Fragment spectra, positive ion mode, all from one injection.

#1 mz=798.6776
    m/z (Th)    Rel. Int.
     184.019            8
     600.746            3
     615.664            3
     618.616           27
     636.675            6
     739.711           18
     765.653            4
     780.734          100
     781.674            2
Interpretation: Ion formula probably C47H92NO8+. It comes off at 23.8 min.

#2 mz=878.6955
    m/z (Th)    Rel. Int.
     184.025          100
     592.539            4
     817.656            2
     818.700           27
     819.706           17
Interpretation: Ion formula probably C52H97NO7P+. This scan alone may not settle the call. It comes off at 23.9 min.

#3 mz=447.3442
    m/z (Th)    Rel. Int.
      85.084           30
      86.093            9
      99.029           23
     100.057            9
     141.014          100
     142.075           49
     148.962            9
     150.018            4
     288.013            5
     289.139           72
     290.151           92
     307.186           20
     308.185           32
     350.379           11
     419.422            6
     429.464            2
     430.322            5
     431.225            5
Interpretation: Ion formula probably C28H47O4+. This scan alone may not settle the call. Much of the strong signal is not assigned to this ion. It comes off at 24.0 min.

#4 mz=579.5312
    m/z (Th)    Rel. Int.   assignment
      95.085           51     C7H11+
      96.088            2
      97.101           20     C7H13+
      99.080            1
     109.101           38     C8H13+
     110.104            2
     111.116           11     C8H15+
     123.116           23     C9H15+
     124.120            1
     125.132            3     C9H17+
     137.132           11    C10H17+
     151.148            4    C11H19+
     165.163            3    C12H21+
     179.179            2
     221.226            3    C16H29+
     239.236           16   C16H31O+
     240.240            2
     249.257            3    C18H33+
     267.267            9   C18H35O+
     268.271            1
     579.533          100  precursor
Interpretation: Ion formula probably C37H71O4+. It comes off at 24.0 min.

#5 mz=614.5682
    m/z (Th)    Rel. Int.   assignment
      95.085            5     C7H11+
      97.101            5     C7H13+
     107.085            4
     109.100            5     C8H13+
     121.100            5     C9H13+
     133.085            9
     135.117            6    C10H15+
     220.993            3
     227.199            4
     255.110            3
     264.268          100   C18H34N+
     326.103            4
     368.388           16  C24H50NO+
     392.387           72
     464.148            3
     596.399           10
     597.401            6
     607.400            3
Interpretation: Ion formula probably C37H76NO5+. (p = 0.57). It comes off at 24.0 min.

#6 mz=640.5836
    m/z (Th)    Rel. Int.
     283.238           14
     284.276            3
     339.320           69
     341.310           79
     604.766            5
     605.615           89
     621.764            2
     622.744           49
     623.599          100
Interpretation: Ion formula C39H78NO5+; adduct and structure open. This scan alone may not settle the call. Much of the strong signal is not assigned to this ion. It comes off at 24.1 min.

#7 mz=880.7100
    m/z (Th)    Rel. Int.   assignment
     183.975          100
     592.467            4 C32H67NO6P+
     697.766            2
     820.640            6
     821.632            8
     850.224            2
Interpretation: Ion formula probably C52H99NO7P+. This scan alone may not settle the call. (p = 0.70). It comes off at 24.1 min.

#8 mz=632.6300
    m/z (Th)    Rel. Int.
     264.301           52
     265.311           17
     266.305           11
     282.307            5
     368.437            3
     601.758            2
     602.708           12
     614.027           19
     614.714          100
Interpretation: Ion formula C42H82NO2+; adduct and structure open. This scan alone may not settle the call. Much of the strong signal is not assigned to this ion. It comes off at 24.3 min.

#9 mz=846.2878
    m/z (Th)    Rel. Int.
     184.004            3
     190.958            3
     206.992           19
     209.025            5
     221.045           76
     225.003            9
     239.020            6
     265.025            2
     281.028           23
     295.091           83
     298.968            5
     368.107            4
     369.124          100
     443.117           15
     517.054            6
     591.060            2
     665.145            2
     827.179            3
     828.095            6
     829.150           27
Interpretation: Reads as siloxane background ion. This scan alone may not settle the call. (p = 0.93). It comes off at 24.4 min.

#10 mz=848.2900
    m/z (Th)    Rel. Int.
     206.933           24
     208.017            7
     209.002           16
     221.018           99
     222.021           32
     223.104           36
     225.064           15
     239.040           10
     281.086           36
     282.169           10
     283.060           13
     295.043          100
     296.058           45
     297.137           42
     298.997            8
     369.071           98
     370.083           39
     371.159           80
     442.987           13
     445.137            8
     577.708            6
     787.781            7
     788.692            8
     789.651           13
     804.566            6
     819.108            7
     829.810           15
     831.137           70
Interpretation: Reads as siloxane background ion. This scan alone may not settle the call. (p = 0.93). It comes off at 24.4 min.

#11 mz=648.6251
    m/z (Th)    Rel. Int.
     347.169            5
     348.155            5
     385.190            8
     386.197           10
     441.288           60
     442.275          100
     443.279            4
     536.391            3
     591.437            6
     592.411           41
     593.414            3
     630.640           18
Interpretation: Ion formula C42H82NO3+; adduct and structure open. This scan alone may not settle the call. It comes off at 24.5 min.

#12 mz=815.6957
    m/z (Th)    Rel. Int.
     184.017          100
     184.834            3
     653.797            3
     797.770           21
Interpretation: Ion formula probably C47H96N2O6P+. This scan alone may not settle the call. It comes off at 24.5 min.

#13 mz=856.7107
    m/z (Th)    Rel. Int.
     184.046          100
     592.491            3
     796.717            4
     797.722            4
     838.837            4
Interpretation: Ion formula probably C50H99NO7P+. This scan alone may not settle the call. It comes off at 24.6 min.

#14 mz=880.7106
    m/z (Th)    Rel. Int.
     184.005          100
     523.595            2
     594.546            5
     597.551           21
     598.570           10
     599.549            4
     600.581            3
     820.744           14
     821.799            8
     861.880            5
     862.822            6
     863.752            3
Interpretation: Ion formula C52H99NO7P+; adduct and structure open. This scan alone may not settle the call. It comes off at 24.7 min.

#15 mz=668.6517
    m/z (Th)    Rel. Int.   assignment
      95.085            4     C7H11+
      97.101            2
     109.101            3
     123.117            2
     252.268            6   C17H34N+
     264.268           47   C18H34N+
     265.252           16   C18H33O+
     270.278            3
     282.279           68  C18H36NO+
     283.263            9  C18H35O2+
     300.289           68 C18H38NO2+
     311.294            8  C20H39O2+
     318.299           28 C18H40NO3+
     368.388           21  C24H50NO+
     632.632           24 C42H82NO2+ loss of 2 H2O
     650.643          100 C42H84NO3+ loss of H2O
Interpretation: Probably Cer 42:0;O3, C42H85NO4, as [M+H]+. (p = 0.75). It comes off at 24.7 min.

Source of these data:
Mass spectrometer: LTQ Velos ETD
Preparation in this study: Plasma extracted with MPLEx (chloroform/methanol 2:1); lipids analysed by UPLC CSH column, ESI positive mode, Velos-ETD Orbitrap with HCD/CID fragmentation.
Run type: pooled QC
Method: LC-MS/MS lipidomics, positive mode
Project: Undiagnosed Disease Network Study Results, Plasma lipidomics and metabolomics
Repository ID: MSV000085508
